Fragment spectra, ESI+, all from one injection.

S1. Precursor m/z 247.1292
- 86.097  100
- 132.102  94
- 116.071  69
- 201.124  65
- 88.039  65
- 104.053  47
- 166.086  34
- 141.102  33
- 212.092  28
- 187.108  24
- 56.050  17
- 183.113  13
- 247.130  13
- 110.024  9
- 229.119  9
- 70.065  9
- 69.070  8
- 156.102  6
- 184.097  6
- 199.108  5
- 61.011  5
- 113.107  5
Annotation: Tentatively Asp-Ile, CCC(C)C(NC(=O)C(N)CC(=O)O)C(=O)O or a related isomer (C10H18N2O5, [M+H]+). Observed at 0.8 min.
Annotated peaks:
  247.130: precursor
  229.119: C10H17N2O4+ (H2O lost)
  212.092: C10H14NO4+ (H2O + NH3 lost)
  201.124: C9H17N2O3+ (CH2O2 lost)
  199.108: C9H15N2O3+ (CH4O2 lost)
  187.108: C8H15N2O3+ (C2H4O2 lost)
  184.097: C9H14NO3+ (CH5NO2 lost)
  183.113: C9H15N2O2+ (CH2O2 + H2O lost)
  166.086: C9H12NO2+ (CH7NO3 lost)
  156.102: C8H14NO2+ (C2H5NO3 lost)
  141.102: C7H13N2O+
  132.102: C6H14NO2+
  116.071: C5H10NO2+
  113.107: C6H13N2+
  110.024: C5H4NO2+
  88.039: C3H6NO2+
  86.097: C5H12N+
  70.065: C4H8N+
  69.070: C5H9+
  56.050: C3H6N+
Chance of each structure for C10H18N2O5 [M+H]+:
  Asp-Ile, CCC(C)C(NC(=O)C(N)CC(=O)O)C(=O)O (63%)
  aspartylleucine, CC(C)CC(NC(=O)C(N)CC(=O)O)C(=O)O (11%)
  not listed (26%)

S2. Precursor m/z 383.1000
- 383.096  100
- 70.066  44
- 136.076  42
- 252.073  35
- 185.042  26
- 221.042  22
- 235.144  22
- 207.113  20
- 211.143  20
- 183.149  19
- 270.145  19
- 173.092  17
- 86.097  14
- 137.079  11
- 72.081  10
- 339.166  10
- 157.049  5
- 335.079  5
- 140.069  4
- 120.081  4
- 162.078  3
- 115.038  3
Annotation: Small ions: 120.081 C8H10N+, 86.097 C5H12N+, 72.081 C4H10N+, 70.066 C4H8N+. Commonly read as 86.097 (leucine or isoleucine immonium), 70.066 (proline immonium), though other structures fit. Observed at 0.8 min.

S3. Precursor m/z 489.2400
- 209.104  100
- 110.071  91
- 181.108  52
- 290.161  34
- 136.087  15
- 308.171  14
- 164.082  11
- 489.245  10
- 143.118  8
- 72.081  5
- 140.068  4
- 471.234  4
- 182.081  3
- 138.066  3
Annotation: Candidate ion formulas, none certain: C17H37N4O12+ (90% of fragment height). Observed at 0.8 min.

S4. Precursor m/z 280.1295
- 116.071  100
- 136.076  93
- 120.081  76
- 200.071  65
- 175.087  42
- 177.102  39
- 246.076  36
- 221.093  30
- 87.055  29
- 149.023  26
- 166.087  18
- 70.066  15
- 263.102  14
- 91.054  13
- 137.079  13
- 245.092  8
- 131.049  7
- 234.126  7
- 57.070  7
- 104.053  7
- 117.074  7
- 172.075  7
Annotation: Tentatively asparaginyl-phenylalanine, NC(=O)CC(N)C(=O)NC(Cc1ccccc1)C(=O)O or a related isomer (C13H17N3O4, [M+H]+). Class: Carboxylic acids and derivatives. Observed at 0.8 min.
Annotated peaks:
  263.102: C13H15N2O4+ (NH3 lost)
  245.092: C13H13N2O3+ (H2O + NH3 lost)
  221.093: C11H13N2O3+ (C2H5NO lost)
  200.071: C12H10NO2+ (CH8N2O2 lost)
  177.102: C10H13N2O+
  175.087: C10H11N2O+
  172.075: C11H10NO+
  166.087: C9H12NO2+
  149.023: C8H5O3+
  136.076: C8H10NO+
  131.049: C9H7O+
  120.081: C8H10N+
  116.071: C5H10NO2+
  91.054: C7H7+
  87.055: C3H7N2O+
  70.066: C4H8N+
  57.070: C4H9+
Chance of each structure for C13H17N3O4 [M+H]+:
  asparaginyl-phenylalanine, NC(=O)CC(N)C(=O)NC(Cc1ccccc1)C(=O)O (59%)
  not listed (41%)

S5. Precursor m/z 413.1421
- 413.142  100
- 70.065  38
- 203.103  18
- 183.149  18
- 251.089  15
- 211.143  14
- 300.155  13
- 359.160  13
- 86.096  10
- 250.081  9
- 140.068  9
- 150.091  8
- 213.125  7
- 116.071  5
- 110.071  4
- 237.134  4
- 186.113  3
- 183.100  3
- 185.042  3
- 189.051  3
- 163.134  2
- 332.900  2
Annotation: Mass differences fit C6H10O5 to 251.089. Small ions: 163.134 C8H19O3+, 116.071 C5H10NO2+, 86.096 C5H12N+, 70.065 C4H8N+. Commonly read as 86.096 (leucine or isoleucine immonium), 70.065 (proline immonium), though other structures fit. Observed at 0.9 min.

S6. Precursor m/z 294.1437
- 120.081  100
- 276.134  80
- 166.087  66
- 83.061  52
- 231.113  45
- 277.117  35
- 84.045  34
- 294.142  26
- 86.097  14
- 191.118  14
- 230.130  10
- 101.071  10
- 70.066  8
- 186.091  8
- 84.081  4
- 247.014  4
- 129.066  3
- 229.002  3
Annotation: Tentatively Gln-Phe, NC(=O)CCC(N)C(=O)NC(Cc1ccccc1)C(=O)O or a related isomer (C14H19N3O4, [M+H]+). Observed at 0.9 min.
Annotated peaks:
  294.142: precursor
  277.117: C14H17N2O4+ (NH3 lost)
  276.134: C14H18N3O3+ (H2O lost)
  231.113: C13H15N2O2+ (CH5NO2 lost)
  230.130: C13H16N3O+ (CH2O2 + H2O lost)
  191.118: C11H15N2O+
  186.091: C12H12NO+
  166.087: C9H12NO2+
  120.081: C8H10N+
  101.071: C4H9N2O+
  86.097: C5H12N+
  84.081: C5H10N+
  84.045: C4H6NO+
  83.061: C4H7N2+
  70.066: C4H8N+
Chance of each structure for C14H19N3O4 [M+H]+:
  Gln-Phe, NC(=O)CCC(N)C(=O)NC(Cc1ccccc1)C(=O)O (68%)
  not listed (32%)

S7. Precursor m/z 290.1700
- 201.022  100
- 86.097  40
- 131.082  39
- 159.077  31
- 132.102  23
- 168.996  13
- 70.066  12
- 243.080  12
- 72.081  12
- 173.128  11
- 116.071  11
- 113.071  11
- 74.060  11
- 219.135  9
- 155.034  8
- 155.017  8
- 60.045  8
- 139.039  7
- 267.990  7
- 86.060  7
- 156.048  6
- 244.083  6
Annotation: C12H24N3O5+; most likely C12H23N3O5 as [M+H]+. No structure assigned. Observed at 0.9 min.
Annotated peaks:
  219.135: C9H19N2O4+ (C3H5NO lost)
  173.128: C8H17N2O2+
  159.077: C6H11N2O3+
  155.034: C7H7O4+
  139.039: C7H7O3+
  132.102: C6H14NO2+
  131.082: C5H11N2O2+
  116.071: C5H10NO2+
  113.071: C5H9N2O+
  86.097: C5H12N+
  86.060: C4H8NO+
  74.060: C3H8NO+
  72.081: C4H10N+
  70.066: C4H8N+
  60.045: C2H6NO+

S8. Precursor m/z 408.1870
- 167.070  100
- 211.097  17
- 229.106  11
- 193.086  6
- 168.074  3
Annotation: Tentatively COc1cc(CC(O)CO)cc(OC)c1OC1OC(CO)C(O)C(O)C1O or a related isomer (C17H26O10, [M+NH4]+). Observed at 0.9 min.
Annotated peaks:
  229.106: C11H17O5+
  211.097: C11H15O4+
  193.086: C11H13O3+
  167.070: C9H11O3+
Chance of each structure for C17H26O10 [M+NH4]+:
  COc1cc(CC(O)CO)cc(OC)c1OC1OC(CO)C(O)C(O)C1O (53%)
  Todatriol glucoside, COc1cc(CC(O)COC2OC(CO)C(O)C(O)C2O)cc(O)c1OC (10%)
  COc1cc(CC(O)COC2OC(CO)C(O)C(O)C2O)cc(OC)c1O (6%)
  not listed (31%)

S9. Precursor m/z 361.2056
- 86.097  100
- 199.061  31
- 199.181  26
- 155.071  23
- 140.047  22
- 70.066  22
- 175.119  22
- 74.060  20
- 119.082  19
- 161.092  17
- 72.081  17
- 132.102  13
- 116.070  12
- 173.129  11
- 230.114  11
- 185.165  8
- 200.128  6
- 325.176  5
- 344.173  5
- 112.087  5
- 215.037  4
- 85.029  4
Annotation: C15H29N4O6+; most likely C15H28N4O6 as [M+H]+. No structure assigned. This scan alone may not settle the call. Observed at 0.9 min.
Annotated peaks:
  230.114: C9H16N3O4+
  200.128: C10H18NO3+
  199.181: C11H23N2O+
  199.061: C9H11O5+
  185.165: C10H21N2O+
  175.119: C6H15N4O2+
  173.129: C8H17N2O2+
  161.092: C6H13N2O3+
  155.071: C8H11O3+
  140.047: C7H8O3+•
  132.102: C6H14NO2+
  119.082: C4H11N2O2+
  116.070: C5H10NO2+
  112.087: C5H10N3+
  86.097: C5H12N+
  85.029: C4H5O2+
  74.060: C3H8NO+
  72.081: C4H10N+
  70.066: C4H8N+
Chance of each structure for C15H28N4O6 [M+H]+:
  Thr-Gln-Leu, CC(C)CC(NC(=O)C(CCC(N)=O)NC(=O)C(N)C(C)O)C(=O)O (12%)
  Thr-Gln-Ile, CCC(C)C(NC(=O)C(CCC(N)=O)NC(=O)C(N)C(C)O)C(=O)O (7%)
  not listed (81%)

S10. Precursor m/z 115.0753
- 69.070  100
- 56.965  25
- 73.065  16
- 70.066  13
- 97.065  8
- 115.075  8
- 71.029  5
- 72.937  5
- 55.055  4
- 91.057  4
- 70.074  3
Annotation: Mass differences fit C2H2O to 73.065, CH2O2 to 69.070. Small ions: 73.065 C4H9O+, 70.066 C4H8N+, 69.070 C5H9+. Observed at 0.9 min.

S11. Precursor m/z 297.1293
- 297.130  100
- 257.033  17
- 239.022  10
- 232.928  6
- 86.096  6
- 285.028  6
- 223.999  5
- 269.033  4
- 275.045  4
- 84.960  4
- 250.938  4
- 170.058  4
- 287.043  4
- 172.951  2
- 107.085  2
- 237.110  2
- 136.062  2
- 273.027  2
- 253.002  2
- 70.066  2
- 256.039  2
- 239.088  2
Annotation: Reads as inorganic or metal-containing ion. This scan alone may not settle the call. Observed at 0.9 min.

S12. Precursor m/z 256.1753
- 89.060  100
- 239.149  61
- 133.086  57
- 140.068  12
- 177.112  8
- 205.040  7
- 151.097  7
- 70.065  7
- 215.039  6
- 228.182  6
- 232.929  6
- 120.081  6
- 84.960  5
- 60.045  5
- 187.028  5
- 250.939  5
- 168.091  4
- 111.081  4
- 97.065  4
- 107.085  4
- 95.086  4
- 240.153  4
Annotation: [M+NH4]+ of C10H22O6, probably pentaethylene glycol, OCCOCCOCCOCCOCCO. Observed at 1.0 min.
Annotated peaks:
  239.149: C10H23O6+ (NH3 lost)
  177.112: C8H17O4+ (*CCOCCOCCOCCO)
  151.097: C6H15O4+ (*OCCOCCOCCO)
  111.081: C7H11O+
  97.065: C6H9O+
  89.060: C4H9O2+ (*CCOCCO)
Chance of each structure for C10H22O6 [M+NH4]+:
  pentaethylene glycol, OCCOCCOCCOCCOCCO (87%)
  not listed (13%)

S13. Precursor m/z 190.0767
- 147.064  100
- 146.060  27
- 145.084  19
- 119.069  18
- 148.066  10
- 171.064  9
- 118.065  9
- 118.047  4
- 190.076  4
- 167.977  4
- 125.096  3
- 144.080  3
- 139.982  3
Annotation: Reads as siloxane background ion. Observed at 1.0 min.

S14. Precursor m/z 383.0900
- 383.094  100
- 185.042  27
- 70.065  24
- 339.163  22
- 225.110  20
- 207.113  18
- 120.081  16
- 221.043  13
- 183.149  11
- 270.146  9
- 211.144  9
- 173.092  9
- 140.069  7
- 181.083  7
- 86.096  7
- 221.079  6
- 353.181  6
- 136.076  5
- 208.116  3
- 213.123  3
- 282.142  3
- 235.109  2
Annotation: Small ions: 120.081 C8H10N+, 86.096 C5H12N+, 70.065 C4H8N+. Commonly read as 120.081 (phenylalanine immonium), 86.096 (leucine or isoleucine immonium), 70.065 (proline immonium), though other structures fit. Observed at 1.0 min.

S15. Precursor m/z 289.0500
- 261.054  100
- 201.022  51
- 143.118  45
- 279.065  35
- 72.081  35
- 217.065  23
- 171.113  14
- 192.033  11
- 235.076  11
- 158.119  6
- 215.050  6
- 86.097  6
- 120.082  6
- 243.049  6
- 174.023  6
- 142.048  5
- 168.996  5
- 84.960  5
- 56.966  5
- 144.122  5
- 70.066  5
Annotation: Tentative composition C10H13N2O6S+. This scan alone may not settle the call. Observed at 1.0 min.
Annotated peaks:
  261.054: C9H13N2O5S+ (CO lost)
  217.065: C8H13N2O3S+ (C2O3 lost)
  215.050: C8H11N2O3S+ (C2H2O3 lost)
  201.022: C8H9O4S+ (C2H4N2O2 lost)
  192.033: C6H10NO4S+ (C4H3NO2 lost)
  168.996: C7H5O3S+
  120.082: C8H10N+
  72.081: C4H10N+
  70.066: C4H8N+

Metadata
Source: Homo sapiens
Acquired on: Q Exactive
Preparation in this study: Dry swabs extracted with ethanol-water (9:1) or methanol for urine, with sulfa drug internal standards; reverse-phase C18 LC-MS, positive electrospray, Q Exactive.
Clinical group: healthy
Material: vagina
Extract: ethanol-water (9:1)
Method: C18 positive ESI, Q Exactive
Data set: Amerindians UrbanizationGradient
Keywords: feces, urine, skin, urban
